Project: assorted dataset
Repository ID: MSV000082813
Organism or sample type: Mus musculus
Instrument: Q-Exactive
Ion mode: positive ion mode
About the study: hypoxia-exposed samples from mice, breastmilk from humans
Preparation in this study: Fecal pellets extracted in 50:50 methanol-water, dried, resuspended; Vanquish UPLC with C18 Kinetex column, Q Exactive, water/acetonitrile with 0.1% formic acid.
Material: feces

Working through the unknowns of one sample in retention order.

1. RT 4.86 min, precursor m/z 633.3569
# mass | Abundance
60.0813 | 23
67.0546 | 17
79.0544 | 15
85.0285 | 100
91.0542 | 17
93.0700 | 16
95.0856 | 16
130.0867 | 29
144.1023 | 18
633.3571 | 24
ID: By mass alone: 144.1023 C7H14NO2+, 130.0867 C6H12NO2+, 95.0856 C7H11+, 93.0700 C7H9+, 91.0542 C7H7+, 85.0285 C4H5O2+, 79.0544 C6H7+, 67.0546 C5H7+, 60.0813 C3H10N+. Often a marker: 91.0542 (benzyl or tropylium), 85.0285 (the acylcarnitine marker); isomers are possible. Ranked ion formulas (unconfirmed): C34H53N2O7S+ (score 0.42, explains 100%). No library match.

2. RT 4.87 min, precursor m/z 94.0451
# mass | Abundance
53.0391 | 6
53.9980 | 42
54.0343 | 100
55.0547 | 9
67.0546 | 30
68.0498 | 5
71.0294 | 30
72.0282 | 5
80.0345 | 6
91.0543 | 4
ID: No formula scored well. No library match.

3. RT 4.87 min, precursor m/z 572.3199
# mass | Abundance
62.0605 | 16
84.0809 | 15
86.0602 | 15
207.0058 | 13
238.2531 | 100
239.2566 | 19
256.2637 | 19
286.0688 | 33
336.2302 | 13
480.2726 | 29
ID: By mass alone: 86.0602 C4H8NO+, 84.0809 C5H10N+, 62.0605 C2H8NO+. Ranked ion formulas (unconfirmed): C25H51NO11P+ (score 0.36, explains 91%); C30H47NNaO8+ (score 0.09, explains 94%). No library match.

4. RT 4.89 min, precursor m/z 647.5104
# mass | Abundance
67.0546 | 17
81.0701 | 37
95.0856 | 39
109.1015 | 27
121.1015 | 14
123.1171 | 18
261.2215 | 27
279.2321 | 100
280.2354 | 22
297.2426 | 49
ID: Best ion formula, uncertain: C36H71O9+. This ion alone may not settle the call.
Peaks: m/z 297.2426 C18H33O3+; m/z 279.2321 C18H31O2+; m/z 261.2215 C18H29O+; m/z 123.1171 C9H15+; m/z 109.1015 C8H13+; m/z 95.0856 C7H11+; m/z 81.0701 C6H9+; m/z 67.0546 C5H7+

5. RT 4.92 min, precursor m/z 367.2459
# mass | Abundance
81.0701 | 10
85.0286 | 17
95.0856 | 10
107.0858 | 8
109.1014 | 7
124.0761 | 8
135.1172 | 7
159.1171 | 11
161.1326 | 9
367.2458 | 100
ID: Best ion formula, uncertain: C19H36NaO5+. This scan alone may not settle the call.
Chance of each structure for C19H36O5 [M+Na]+: 18% bempedoic acid, CC(C)(CCCCCC(O)CCCCCC(C)(C)C(=O)O)C(=O)O; 82% something else
Peaks: m/z 367.2458 C19H36NaO5+ precursor; m/z 161.1326 C12H17+; m/z 159.1171 C12H15+; m/z 135.1172 C10H15+; m/z 109.1014 C8H13+; m/z 107.0858 C8H11+; m/z 95.0856 C7H11+; m/z 85.0286 C4H5O2+; m/z 81.0701 C6H9+

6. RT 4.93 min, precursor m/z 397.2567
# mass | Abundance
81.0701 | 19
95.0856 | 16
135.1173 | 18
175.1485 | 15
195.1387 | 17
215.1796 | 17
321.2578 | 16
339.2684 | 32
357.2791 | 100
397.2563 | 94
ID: Ion C20H38NaO6+, likely [M+Na]+ of C20H38O6; structure open. This ion alone may not settle the call.
Peaks: m/z 397.2563 C20H38NaO6+ precursor; m/z 215.1796 C16H23+; m/z 195.1387 C12H19O2+; m/z 175.1485 C13H19+; m/z 135.1173 C10H15+; m/z 95.0856 C7H11+; m/z 81.0701 C6H9+

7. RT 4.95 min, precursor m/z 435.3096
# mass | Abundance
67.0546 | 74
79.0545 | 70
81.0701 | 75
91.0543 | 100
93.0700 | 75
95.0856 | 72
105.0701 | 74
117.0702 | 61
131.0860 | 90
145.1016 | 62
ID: By mass alone: 145.1016 C11H13+, 131.0860 C10H11+, 117.0702 C9H9+, 105.0701 C8H9+, 95.0856 C7H11+, 93.0700 C7H9+, 91.0543 C7H7+, 81.0701 C6H9+, 79.0545 C6H7+, 67.0546 C5H7+. Often a marker: 91.0543 (benzyl or tropylium); isomers are possible. No formula scored well. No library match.

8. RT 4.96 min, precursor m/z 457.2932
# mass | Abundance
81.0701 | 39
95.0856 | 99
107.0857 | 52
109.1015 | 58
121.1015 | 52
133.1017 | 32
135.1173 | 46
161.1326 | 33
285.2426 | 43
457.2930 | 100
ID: Ion C26H42NaO5+, likely [M+Na]+ of C26H42O5; structure open. This scan alone may not settle the call.
Peaks: m/z 457.2930 C26H42NaO5+ precursor; m/z 285.2426 C17H33O3+; m/z 161.1326 C12H17+; m/z 135.1173 C10H15+; m/z 133.1017 C10H13+; m/z 109.1015 C8H13+; m/z 107.0857 C8H11+; m/z 95.0856 C7H11+; m/z 81.0701 C6H9+

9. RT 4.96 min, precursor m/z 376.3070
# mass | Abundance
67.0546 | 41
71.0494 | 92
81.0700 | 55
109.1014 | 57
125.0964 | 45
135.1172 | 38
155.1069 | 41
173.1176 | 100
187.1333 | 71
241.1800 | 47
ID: Ion C20H42NO5+, likely [M+NH4]+ of C20H38O5; structure open. Likely class: Fatty Acyls.
Peaks: m/z 187.1333 C10H19O3+; m/z 173.1176 C9H17O3+; m/z 155.1069 C9H15O2+; m/z 135.1172 C10H15+; m/z 125.0964 C8H13O+; m/z 109.1014 C8H13+; m/z 81.0700 C6H9+; m/z 71.0494 C4H7O+; m/z 67.0546 C5H7+

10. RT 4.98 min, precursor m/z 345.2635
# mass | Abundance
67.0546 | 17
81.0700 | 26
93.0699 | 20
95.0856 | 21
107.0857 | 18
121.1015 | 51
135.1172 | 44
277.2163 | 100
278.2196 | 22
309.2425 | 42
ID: A weak lead: FA 18:1;O3 methyl ester, C19H36O5, [M+H]+.
Peaks: m/z 309.2425 C19H33O3+; m/z 277.2163 C18H29O2+; m/z 135.1172 C10H15+; m/z 107.0857 C8H11+; m/z 95.0856 C7H11+; m/z 93.0699 C7H9+; m/z 81.0700 C6H9+; m/z 67.0546 C5H7+

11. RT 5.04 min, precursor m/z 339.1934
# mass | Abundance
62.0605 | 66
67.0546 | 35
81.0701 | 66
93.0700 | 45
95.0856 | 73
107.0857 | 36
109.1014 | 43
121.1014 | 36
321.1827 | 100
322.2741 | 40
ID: Neutral losses: H2O to 321.1827. By mass alone: 109.1014 C8H13+, 107.0857 C8H11+, 95.0856 C7H11+, 93.0700 C7H9+, 81.0701 C6H9+, 67.0546 C5H7+, 62.0605 C2H8NO+. No formula scored well. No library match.

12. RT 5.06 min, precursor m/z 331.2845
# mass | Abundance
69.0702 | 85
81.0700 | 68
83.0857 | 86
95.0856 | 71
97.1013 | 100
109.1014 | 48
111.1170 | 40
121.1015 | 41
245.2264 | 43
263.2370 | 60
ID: [M+H]+ of C19H38O4; a weak lead is methyl 10,18-dihydroxyoctadecanoate, COC(=O)CCCCCCCCC(O)CCCCCCCCO or something close to it.
Chance of each structure for C19H38O4 [M+H]+: 18% methyl 9,18-dihydroxyoctadecanoate, COC(=O)CCCCCCCC(O)CCCCCCCCCO; 16% methyl 10,18-dihydroxyoctadecanoate, COC(=O)CCCCCCCCC(O)CCCCCCCCO; 4% methyl 9,10-dihydroxyoctadecanoate, CCCCCCCCC(O)C(O)CCCCCCCC(=O)OC; 62% something else
Peaks: m/z 263.2370 C18H31O+; m/z 245.2264 C18H29+; m/z 111.1170 C8H15+; m/z 109.1014 C8H13+; m/z 97.1013 C7H13+; m/z 95.0856 C7H11+; m/z 83.0857 C6H11+; m/z 81.0700 C6H9+; m/z 69.0702 C5H9+

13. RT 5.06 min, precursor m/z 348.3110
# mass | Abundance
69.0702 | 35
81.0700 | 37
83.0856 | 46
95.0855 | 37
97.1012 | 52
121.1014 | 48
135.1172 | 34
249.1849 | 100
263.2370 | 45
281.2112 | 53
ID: Best ion formula, uncertain: C19H42NO4+.
Peaks: m/z 263.2370 C18H31O+; m/z 135.1172 C10H15+; m/z 97.1012 C7H13+; m/z 95.0855 C7H11+; m/z 83.0856 C6H11+; m/z 81.0700 C6H9+; m/z 69.0702 C5H9+

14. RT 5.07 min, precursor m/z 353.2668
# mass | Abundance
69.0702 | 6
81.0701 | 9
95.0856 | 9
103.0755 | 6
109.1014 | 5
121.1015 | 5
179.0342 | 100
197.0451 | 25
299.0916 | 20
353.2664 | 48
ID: Composition C19H38NaO4+; not identified further. This ion alone may not settle the call.

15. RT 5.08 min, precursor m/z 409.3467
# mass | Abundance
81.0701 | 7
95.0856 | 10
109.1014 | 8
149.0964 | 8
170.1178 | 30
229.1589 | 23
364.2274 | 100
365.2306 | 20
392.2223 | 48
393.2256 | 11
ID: Composition C29H45O+; not identified further. This scan alone may not settle the call. Some main peaks are unassigned, so the spectrum may be mixed.
